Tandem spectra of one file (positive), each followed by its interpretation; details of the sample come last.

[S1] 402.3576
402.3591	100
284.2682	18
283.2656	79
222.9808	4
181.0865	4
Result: Ion formula C23H48NO4+; adduct and structure open. A better scan would help confirm this. It comes off at 314 s.

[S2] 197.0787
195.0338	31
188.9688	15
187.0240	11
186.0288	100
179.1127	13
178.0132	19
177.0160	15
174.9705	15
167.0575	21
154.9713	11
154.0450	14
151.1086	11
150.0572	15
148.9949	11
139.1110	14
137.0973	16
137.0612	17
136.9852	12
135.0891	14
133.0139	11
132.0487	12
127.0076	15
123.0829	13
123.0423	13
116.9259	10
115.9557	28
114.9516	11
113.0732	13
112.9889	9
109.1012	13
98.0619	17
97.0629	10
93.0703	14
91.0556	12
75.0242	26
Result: Tentative composition C8H14NaO4+. This spectrum alone may not be enough to confirm it. Some main peaks are unassigned, so the spectrum may be mixed. It comes off at 319 s.

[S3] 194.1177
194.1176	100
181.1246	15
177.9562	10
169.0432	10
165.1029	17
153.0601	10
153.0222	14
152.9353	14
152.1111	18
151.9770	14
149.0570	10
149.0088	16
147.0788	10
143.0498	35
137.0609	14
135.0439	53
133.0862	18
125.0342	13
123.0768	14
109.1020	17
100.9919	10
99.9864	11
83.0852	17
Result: Tentative composition C11H16NO2+. It comes off at 321 s.

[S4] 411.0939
411.0951	100	precursor
409.2143	1
393.8923	1
375.2552	1
349.2029	1
344.9776	1
337.1677	1
300.0799	1
279.0369	1
266.0187	1
239.9391	1
236.0481	1
227.0468	1
225.0543	1	C14H9O3+
224.0336	1
223.1050	1
223.0560	1
215.0326	1	C10H6F3O2+
214.0281	1
210.0356	1
210.0117	1
209.0321	1
206.9816	1
192.0036	1	C8H2F3NNa+
191.9716	1
184.9608	1
169.0497	1	C9H8NNaO+•
157.0513	1
149.0472	1	C8H7NO2+•
123.0421	1
109.0240	1
97.0643	1	C6H9O+
85.1043	1
75.0251	1	C3H4FO+
Result: Tentative composition C20H15F3N2NaO3+. Another ion of the same compound would help confirm this. Confidence 0.81. It comes off at 324 s.

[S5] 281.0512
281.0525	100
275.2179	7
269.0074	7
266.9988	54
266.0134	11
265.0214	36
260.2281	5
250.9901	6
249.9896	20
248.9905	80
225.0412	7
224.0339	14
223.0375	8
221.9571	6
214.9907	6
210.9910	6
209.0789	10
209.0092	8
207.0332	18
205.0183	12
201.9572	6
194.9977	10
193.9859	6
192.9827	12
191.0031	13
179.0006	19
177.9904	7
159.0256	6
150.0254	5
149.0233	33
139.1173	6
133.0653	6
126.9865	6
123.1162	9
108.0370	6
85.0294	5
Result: Low-mass fragments fit 85.0294 C4H5O2+. Formula: undetermined. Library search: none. It comes off at 324 s.

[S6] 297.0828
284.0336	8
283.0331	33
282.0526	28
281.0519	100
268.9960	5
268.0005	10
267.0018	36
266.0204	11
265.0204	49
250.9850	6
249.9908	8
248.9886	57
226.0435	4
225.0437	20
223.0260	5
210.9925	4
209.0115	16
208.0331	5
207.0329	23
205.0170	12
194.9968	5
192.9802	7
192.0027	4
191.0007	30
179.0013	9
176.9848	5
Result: Reads as siloxane background ion. A better scan would help confirm this. Confidence 0.93. It comes off at 324 s.

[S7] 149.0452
149.0454	100	precursor
135.0101	2
134.0124	4
133.0141	52	C4H5O5+ loss of CH4
115.0031	4	C4H3O4+ loss of CH6O
75.0259	5
Result: Tentative composition C5H9O5+. A better scan would help confirm this. Confidence 0.90. It comes off at 327 s.

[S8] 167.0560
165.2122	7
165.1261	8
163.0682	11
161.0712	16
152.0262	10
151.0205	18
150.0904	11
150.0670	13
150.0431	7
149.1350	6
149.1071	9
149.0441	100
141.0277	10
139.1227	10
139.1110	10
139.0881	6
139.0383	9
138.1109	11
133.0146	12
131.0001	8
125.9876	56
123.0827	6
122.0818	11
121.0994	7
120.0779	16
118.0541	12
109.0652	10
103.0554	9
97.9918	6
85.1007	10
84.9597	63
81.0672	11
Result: Reads as siloxane background ion. A better scan would help confirm this. Confidence 0.93. It comes off at 327 s.

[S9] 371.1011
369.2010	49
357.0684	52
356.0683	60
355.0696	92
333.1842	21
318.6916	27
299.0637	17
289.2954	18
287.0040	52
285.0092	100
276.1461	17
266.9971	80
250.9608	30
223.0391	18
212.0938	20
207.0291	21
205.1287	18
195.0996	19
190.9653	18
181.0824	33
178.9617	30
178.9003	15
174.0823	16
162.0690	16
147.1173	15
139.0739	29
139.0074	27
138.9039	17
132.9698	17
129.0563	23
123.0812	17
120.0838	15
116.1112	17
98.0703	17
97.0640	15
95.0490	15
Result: Tentative composition C20H14F3N2O2+. Another ion of the same compound would help confirm this. Some main peaks are unassigned, so the spectrum may be mixed. It comes off at 333 s.

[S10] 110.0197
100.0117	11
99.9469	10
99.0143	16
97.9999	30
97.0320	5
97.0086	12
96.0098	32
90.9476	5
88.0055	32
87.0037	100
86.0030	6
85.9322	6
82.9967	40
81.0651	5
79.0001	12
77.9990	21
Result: Probably not a sample metabolite as such: magnesium adduct ion, MgC2H7O2Na+. Confidence 0.81. It comes off at 335 s.

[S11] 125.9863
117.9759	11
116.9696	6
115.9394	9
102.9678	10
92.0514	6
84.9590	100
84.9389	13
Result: Probably not a sample metabolite as such: calcium adduct ion, CaC3H4NO2+. Confidence 0.85. It comes off at 340 s.

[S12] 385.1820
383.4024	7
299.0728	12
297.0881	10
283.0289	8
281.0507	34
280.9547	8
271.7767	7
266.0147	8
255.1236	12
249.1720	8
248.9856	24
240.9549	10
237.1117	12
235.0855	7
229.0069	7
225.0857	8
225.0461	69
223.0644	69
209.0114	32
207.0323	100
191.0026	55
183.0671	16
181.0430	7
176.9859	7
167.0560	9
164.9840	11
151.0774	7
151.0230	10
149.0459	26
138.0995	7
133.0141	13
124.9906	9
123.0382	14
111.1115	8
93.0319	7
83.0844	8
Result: Reads as siloxane background ion. Confidence 0.95. It comes off at 347 s.

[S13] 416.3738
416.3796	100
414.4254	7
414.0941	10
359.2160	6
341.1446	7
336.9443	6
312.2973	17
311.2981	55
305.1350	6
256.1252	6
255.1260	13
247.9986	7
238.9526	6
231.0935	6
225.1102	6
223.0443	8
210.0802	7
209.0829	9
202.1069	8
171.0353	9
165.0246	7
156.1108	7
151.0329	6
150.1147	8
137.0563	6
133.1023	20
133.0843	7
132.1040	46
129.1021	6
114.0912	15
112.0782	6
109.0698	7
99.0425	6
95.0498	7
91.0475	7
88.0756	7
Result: Low-mass fragments fit 133.1023 C10H13+, 95.0498 C6H7O+, 88.0756 C4H10NO+. Formula: undetermined. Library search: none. It comes off at 352 s.

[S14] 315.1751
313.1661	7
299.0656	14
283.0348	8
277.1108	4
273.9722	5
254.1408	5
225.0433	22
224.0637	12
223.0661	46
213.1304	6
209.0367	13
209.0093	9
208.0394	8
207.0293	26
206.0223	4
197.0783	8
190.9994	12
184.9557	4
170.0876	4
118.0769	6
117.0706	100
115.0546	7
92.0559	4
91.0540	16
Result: Low-mass fragments fit 117.0706 C9H9+, 115.0546 C9H7+, 91.0540 C7H7+. Commonly read as 91.0540 (benzyl or tropylium), though other structures fit. Formula: undetermined. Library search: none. It comes off at 357 s.

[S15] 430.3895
430.3890	100	precursor
312.3005	17
311.2949	78	C20H39O2+
95.0870	4
Result: [M]+ of C25H52NO4; a weak lead is bis(2-hydroxyethyl)-methyl-(2-octadecanoyloxyethyl)azanium, CCCCCCCCCCCCCCCCCC(=O)OCC[N+](C)(CCO)CCO or something close to it. Confidence 0.61. It comes off at 357 s.
Ranked candidates: bis(2-hydroxyethyl)-methyl-(2-octadecanoyloxyethyl)azanium, CCCCCCCCCCCCCCCCCC(=O)OCC[N+](C)(CCO)CCO as [M]+: 0.61 | 2-(2-prop-2-enoxyethoxy)ethyl octadecanoate, C=CCOCCOCCOC(=O)CCCCCCCCCCCCCCCCC as [M+NH4]+: 0.04 | 2-[2-[2-(methylamino)ethoxy]ethoxy]ethyl octadecanoate, CCCCCCCCCCCCCCCCCC(=O)OCCOCCOCCNC as [M+H]+: 0.03 | other: 0.32

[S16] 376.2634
376.2603	45	precursor
356.0672	5
336.1959	5
333.1703	4
318.1622	4
268.9772	7
257.1787	4
245.0678	6
230.1563	13
216.8267	6
205.9860	5
201.8739	4
167.1106	6
164.0835	6
163.1512	5
159.1162	32	C12H15+
158.1057	4
146.0997	10
145.1017	100	C11H13+
141.0905	5
137.1347	5
132.0823	5
127.0764	10
123.1137	4
123.0409	5
120.0893	5
119.0872	15
117.0685	18
113.0602	9
112.0817	5
111.0476	5
101.0608	6
100.0648	4
87.0636	9
86.0607	78	C4H8NO+
85.0634	5
Result: Ion C26H34NO+, likely [M+H]+ of C26H33NO; structure open. A better scan would help confirm this. Confidence 0.81. It comes off at 363 s.

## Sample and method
Sample origin: Eggerthella lenta
Acquired on: maXis
Preparation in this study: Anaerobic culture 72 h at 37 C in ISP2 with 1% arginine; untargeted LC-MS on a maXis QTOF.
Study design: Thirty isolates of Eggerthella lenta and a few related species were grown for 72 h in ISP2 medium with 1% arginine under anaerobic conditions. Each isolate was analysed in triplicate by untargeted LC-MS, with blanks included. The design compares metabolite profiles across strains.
Time: 72 h
Method: maXis
Setting: anaerobic, 37 C
Strain: 22C
Medium: ISP2 with 1% arginine
Title: UCSF E lenta cultures of 30 isolates
Accession: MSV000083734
